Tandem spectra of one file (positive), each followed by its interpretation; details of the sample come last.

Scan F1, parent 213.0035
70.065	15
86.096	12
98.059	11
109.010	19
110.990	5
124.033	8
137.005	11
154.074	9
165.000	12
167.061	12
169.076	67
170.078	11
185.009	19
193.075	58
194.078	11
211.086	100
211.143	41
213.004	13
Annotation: Losses from the precursor: CO to 185.009, CH4S to 165.000. RT 469 s.

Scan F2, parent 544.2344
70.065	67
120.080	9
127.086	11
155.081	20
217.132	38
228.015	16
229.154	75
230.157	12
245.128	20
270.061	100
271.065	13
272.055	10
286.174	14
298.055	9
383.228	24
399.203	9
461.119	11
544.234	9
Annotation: Small ions: 120.080 C8H10N+, 70.065 C4H8N+. Commonly read as 70.065 (proline immonium), though other structures fit. RT 579 s.

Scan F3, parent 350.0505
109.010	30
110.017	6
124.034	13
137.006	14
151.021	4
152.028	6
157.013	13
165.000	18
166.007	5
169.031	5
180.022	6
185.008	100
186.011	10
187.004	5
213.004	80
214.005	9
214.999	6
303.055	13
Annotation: Candidate ion formulas, none certain: C16H16NO4S2+ (88% of fragment height). RT 602 s.

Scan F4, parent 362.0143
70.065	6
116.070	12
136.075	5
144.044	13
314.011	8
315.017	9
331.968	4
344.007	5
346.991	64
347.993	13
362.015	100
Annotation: Candidate ion formulas, none certain: C10H13NNaO10S+ (83% of fragment height); C16H12NO5S2+ (83% of fragment height). Top candidate: [M+Na]+ of C10H13NO10S. Assuming C10H13NNaO10S+: peaks explained: 331.968 C8H7NNaO10S+, 314.011 C9H9NNaO10+, 136.075 C8H10NO+, 116.070 C5H10NO2+, 70.065 C4H8N+. Losses from the precursor: CH4S to 314.011. RT 630 s.

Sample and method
Source: Burkholderia
Mass spectrometer: impact
Time: 48 h
Strain: Burkholderia cenocepacia C5424
Medium: LB
Extract: ethyl acetate
Title: Burkholderia trimethoprim LB
